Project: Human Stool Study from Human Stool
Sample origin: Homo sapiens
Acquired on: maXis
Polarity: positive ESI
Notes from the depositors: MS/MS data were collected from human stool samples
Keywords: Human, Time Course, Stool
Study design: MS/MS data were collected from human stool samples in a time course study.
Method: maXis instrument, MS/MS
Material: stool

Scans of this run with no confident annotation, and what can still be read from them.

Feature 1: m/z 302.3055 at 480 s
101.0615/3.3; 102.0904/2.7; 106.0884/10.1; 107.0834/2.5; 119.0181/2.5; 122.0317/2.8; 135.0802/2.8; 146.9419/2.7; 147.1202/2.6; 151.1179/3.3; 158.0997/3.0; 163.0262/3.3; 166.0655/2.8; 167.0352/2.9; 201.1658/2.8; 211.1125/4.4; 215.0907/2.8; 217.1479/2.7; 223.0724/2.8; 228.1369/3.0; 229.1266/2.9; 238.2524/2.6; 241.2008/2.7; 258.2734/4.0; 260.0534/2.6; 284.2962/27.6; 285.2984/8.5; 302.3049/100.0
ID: Composition C18H40NO2+; not identified further.

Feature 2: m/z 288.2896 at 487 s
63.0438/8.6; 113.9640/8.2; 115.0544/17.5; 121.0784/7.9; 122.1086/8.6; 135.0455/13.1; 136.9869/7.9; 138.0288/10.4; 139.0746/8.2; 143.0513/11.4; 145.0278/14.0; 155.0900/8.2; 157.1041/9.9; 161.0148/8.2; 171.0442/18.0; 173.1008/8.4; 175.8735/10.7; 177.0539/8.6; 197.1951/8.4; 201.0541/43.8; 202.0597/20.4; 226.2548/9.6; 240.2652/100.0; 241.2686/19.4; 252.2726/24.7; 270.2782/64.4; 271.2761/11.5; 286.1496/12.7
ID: Best ion formula, uncertain: C17H38NO2+. This scan alone may not settle the call. Some main peaks are unassigned, so the spectrum may be mixed.

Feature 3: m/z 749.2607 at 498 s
117.0337/5.9 C8H5O+; 119.0841/2.0; 137.0601/2.5; 145.0292/19.8 C9H5O2+; 146.0314/2.9; 149.0617/2.1; 151.0398/2.2; 151.0764/2.8; 177.0550/100.0 C10H9O3+; 178.0581/13.3; 231.0649/13.5 C13H11O4+; 232.0704/2.0; 257.0800/18.1 C15H13O4+; 258.0860/4.0; 259.0964/8.5 C15H15O4+; 260.0994/3.1; 285.1107/4.8 C17H17O4+; 286.1159/3.0; 335.2137/2.7; 363.1237/2.2; 369.1352/6.8 C21H21O6+; 381.1322/6.8; 437.1921/26.1 C33H25O+; 438.1970/10.2
ID: Best ion formula, uncertain: C43H41O12+.

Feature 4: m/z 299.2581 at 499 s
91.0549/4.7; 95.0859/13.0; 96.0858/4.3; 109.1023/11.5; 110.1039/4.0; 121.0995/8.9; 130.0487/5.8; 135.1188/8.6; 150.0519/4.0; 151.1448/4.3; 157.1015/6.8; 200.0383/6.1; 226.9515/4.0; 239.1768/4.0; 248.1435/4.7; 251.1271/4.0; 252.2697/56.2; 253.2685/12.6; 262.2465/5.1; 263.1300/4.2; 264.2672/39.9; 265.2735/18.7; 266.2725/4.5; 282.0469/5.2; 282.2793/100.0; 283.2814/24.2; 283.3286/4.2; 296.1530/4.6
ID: Best ion formula, uncertain: C18H35O3+. This scan alone may not settle the call. Some main peaks are unassigned, so the spectrum may be mixed.

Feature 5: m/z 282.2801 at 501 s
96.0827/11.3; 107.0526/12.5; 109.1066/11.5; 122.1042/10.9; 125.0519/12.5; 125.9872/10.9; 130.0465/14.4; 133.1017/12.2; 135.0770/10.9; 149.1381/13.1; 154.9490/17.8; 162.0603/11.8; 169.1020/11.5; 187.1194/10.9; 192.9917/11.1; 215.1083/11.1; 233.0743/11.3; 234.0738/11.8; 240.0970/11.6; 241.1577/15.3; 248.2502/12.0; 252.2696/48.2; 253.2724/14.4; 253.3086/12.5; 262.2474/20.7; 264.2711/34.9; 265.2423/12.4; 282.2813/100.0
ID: Best ion formula, uncertain: C18H36NO+. Some main peaks are unassigned, so the spectrum may be mixed.

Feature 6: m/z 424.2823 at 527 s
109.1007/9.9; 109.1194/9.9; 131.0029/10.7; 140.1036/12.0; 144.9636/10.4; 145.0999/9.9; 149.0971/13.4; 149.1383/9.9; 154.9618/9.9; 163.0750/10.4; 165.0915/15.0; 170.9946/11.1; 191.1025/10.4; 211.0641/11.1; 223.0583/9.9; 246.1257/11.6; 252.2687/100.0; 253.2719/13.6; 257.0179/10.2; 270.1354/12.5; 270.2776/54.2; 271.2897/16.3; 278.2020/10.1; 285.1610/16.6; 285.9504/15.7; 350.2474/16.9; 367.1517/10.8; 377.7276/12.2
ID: Ranked ion formulas (unconfirmed): C22H38N3O5+, score 0.08. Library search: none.

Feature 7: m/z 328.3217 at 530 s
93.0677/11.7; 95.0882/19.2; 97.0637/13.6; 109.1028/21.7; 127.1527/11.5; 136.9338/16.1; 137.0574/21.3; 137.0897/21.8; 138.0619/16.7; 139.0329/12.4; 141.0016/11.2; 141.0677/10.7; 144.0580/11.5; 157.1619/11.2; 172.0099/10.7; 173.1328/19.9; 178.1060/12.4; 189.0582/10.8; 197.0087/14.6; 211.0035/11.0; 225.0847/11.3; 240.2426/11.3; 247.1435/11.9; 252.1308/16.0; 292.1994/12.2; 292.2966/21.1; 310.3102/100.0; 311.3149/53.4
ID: Composition C20H42NO2+; not identified further. Some main peaks are unassigned, so the spectrum may be mixed.

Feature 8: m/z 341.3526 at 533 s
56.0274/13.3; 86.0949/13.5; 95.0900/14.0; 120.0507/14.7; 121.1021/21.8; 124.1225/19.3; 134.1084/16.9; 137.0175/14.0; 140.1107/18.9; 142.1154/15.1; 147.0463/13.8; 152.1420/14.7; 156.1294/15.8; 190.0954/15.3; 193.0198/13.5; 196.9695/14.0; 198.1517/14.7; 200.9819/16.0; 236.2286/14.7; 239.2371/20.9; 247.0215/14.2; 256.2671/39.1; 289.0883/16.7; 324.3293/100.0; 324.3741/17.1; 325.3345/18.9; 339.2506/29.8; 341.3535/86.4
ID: Losses from the precursor: NH3 to 324.3293. Ranked ion formulas (unconfirmed): C21H45N2O+, score 0.62. Top candidate: [M+H]+ of C21H44N2O. If C21H45N2O+: fragment formulas: 324.3293 C21H42NO+, 256.2671 C16H34NO+, 239.2371 C16H31O+, 121.1021 C9H13+, 86.0949 C5H12N+. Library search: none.

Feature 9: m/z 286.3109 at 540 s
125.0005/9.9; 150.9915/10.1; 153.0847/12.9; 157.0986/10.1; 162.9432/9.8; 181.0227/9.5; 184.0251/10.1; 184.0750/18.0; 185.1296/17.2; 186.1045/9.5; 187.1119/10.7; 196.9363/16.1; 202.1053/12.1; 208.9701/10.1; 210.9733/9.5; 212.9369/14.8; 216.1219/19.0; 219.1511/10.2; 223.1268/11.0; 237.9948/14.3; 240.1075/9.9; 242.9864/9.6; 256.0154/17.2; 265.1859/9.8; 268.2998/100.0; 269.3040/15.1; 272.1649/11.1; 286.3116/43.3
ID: Best ion formula, uncertain: C18H40NO+. Some main peaks are unassigned, so the spectrum may be mixed.

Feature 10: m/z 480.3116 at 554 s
95.0884/10.6; 104.1085/17.0 C5H14NO+; 107.0874/10.5 C8H11+; 109.1026/12.3 C8H13+; 113.1005/8.0; 135.1139/12.3; 139.1146/14.2; 158.1731/7.6; 164.1541/9.6; 165.0934/28.4 C10H13O2+; 177.1262/7.6 C12H17O+; 183.1204/8.3; 184.0733/12.9 C5H15NO4P+; 203.1383/7.8; 227.0397/8.1; 247.2394/8.9; 297.1477/7.9 C12H26O6P+; 306.2768/8.8; 311.2662/10.0; 313.0693/7.7; 314.2839/8.7 C22H36N+; 337.2712/10.0 C21H37O3+; 338.2751/11.6; 339.2910/100.0 C21H39O3+; 340.2922/33.4; 419.2696/8.5; 435.1674/9.1; 478.3354/8.1
ID: Best ion formula, uncertain: C23H47NO7P+. Class: Glycerophospholipids.

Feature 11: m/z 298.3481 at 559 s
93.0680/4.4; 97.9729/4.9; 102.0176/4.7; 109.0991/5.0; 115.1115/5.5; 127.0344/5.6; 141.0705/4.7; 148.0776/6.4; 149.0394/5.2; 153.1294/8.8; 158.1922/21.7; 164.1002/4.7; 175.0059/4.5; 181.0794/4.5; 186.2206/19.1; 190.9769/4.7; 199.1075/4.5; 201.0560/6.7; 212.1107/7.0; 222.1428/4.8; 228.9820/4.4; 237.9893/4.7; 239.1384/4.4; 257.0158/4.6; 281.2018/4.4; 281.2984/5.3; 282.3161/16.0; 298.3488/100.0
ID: Best ion formula, uncertain: C20H44N+.

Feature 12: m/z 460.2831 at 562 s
120.9664/9.9; 133.0659/6.4 C9H9O+; 135.1202/9.7; 144.0824/6.7 C10H10N+; 148.1188/7.3; 149.1340/7.9 C11H17+; 155.0119/7.9; 158.0432/6.8; 165.0912/15.3; 169.0979/6.5; 176.9930/33.6 C3H7NaO5P+; 178.0008/6.6; 206.1327/10.2; 217.1201/8.5; 236.0501/7.0; 266.2891/7.6; 285.2509/6.5; 290.2860/10.7; 337.2773/8.3; 345.1801/7.8 C15H31NaO5P+; 399.2381/8.3; 400.2251/13.7 C18H36NNaO5P+ (C3H8O lost); 417.2402/100.0 C19H39NaO6P+ (C2H5N lost); 418.2428/26.4; 419.2455/8.4; 433.2141/8.8; 458.3240/6.5; 460.2854/12.6 C21H44NNaO6P+ precursor
ID: A weak lead: LPE O-16:1, C21H44NO6P, [M+Na]+. This ion alone may not settle the call.

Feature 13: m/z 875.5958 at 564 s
104.1101/7.0; 155.0132/11.6; 184.0732/7.6 C5H15NO4P+; 198.0560/8.9 C12H8NO2+; 202.0183/5.8; 238.7699/5.7; 266.2852/35.2 C18H36N+; 267.2949/6.0; 284.2956/26.8 C18H38NO+; 285.3068/6.3; 354.2427/5.4; 364.2628/7.1; 364.3060/5.4 C19H42NO5+; 395.1848/10.1; 395.2592/11.6; 396.1796/7.7; 409.1989/7.2; 410.2171/6.3; 417.2371/7.9; 420.2900/33.8; 438.3011/100.0; 439.3065/27.3; 440.3107/14.7; 445.2714/8.2; 482.3618/8.6 C24H53NO6P+; 497.2377/5.4; 504.3381/5.5; 830.8203/6.3
ID: Best ion formula, uncertain: C42H89N2O12P2+. This ion alone may not settle the call.

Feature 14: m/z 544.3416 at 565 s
104.1093/27.1 C5H14NO+; 137.1275/4.1; 146.9824/22.6 C2H5NaO4P+; 165.1715/4.0; 175.0796/4.2; 176.9890/3.9; 184.0736/18.6; 191.9645/3.8; 207.1015/4.6; 222.7774/3.8; 235.1442/3.8; 236.9900/3.8; 257.9790/3.8; 339.2917/21.9; 340.2950/5.6; 346.3004/4.1; 353.3007/4.5; 363.1878/3.8; 441.2411/5.2 C21H39NaO6P+; 459.2573/4.0; 471.1945/3.7; 485.2677/100.0 C23H43NaO7P+ (C3H9N lost); 486.2705/24.5; 487.2734/6.1; 541.2546/4.0; 541.3706/4.3; 542.3330/5.6; 544.3428/16.6 C26H52NNaO7P+ precursor
ID: A weak lead: LPC 18:1, C26H52NO7P, [M+Na]+.

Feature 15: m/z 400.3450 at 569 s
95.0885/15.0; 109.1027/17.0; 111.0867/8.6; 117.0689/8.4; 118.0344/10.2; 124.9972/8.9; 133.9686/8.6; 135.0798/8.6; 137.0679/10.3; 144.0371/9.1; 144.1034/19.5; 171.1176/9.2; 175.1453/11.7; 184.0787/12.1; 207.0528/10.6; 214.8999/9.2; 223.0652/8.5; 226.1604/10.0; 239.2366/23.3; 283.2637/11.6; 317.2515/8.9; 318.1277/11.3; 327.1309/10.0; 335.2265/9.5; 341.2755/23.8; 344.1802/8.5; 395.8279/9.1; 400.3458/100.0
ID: Best ion formula, uncertain: C23H46NO4+.

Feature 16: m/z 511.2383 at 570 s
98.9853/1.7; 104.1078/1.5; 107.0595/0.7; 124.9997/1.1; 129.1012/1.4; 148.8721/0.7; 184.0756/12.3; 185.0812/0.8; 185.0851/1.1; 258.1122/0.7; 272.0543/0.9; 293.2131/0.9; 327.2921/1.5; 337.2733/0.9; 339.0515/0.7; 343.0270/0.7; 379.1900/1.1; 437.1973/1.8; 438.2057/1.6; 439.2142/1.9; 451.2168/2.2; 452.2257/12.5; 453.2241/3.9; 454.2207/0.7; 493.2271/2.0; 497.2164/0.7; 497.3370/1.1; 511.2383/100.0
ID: Losses from the precursor: H2O to 493.2271, C2H4O2 to 451.2168. Low-mass fragments fit 104.1078 C5H14NO+. No formula scored well. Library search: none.

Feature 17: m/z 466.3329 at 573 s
98.9868/17.1; 124.0241/7.7; 136.0760/9.1 C8H10NO+; 138.0625/8.0; 141.0541/7.6 C7H9O3+; 142.0255/11.4; 151.0947/8.0; 165.0938/9.9; 173.0196/18.5; 199.1581/11.0; 259.0019/11.4; 292.2994/51.9 C20H38N+; 293.3040/20.1; 296.2970/20.7 C19H38NO+; 310.3144/14.1; 311.3180/10.0; 320.0697/8.7; 325.1351/8.8; 327.2907/100.0 C20H39O3+; 328.2893/12.7 C19H38NO3+; 349.0723/14.7; 365.1288/9.4; 387.2112/12.4; 389.1727/7.6; 390.2742/13.6; 419.1833/10.0; 427.3828/7.8; 464.3107/8.6
ID: Best ion formula, uncertain: C30H44NO3+. This ion alone may not settle the call.

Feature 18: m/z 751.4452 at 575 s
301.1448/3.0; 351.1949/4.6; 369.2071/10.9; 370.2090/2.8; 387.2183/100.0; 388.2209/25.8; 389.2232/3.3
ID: Best ion formula, uncertain: C42H64NaO10+.

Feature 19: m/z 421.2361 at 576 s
111.0071/8.1; 124.1253/8.5; 133.1014/7.8 C10H13+; 140.0760/7.8; 141.0899/8.9; 146.9834/22.4; 150.0970/8.3; 155.0095/7.8; 162.9462/9.0; 163.1544/8.2; 215.9327/8.5; 221.0568/50.4; 227.1869/10.9; 266.2885/8.2; 271.0894/10.1; 312.0402/7.9; 320.3036/10.9; 321.1472/82.0 C12H27NaO6P+; 322.1501/24.2; 334.1827/9.4; 351.1890/8.6 C14H33NaO6P+ (C4H6O lost); 352.1433/8.5; 359.1456/8.7; 359.1946/9.4 C16H33NaO5P+ (C2H6O2 lost); 361.3489/8.6; 373.2227/8.6; 383.2934/7.9; 421.2352/100.0 C18H39NaO7P+ precursor
ID: Tentatively Tri(butoxyethyl)phosphate, CCCCOCCOP(=O)(OCCOCCCC)OCCOCCCC (C18H39O7P, [M+Na]+).
Possible structures for C18H39O7P [M+Na]+ (probability): Tri(butoxyethyl)phosphate, CCCCOCCOP(=O)(OCCOCCCC)OCCOCCCC: 61%; none of these: 39%
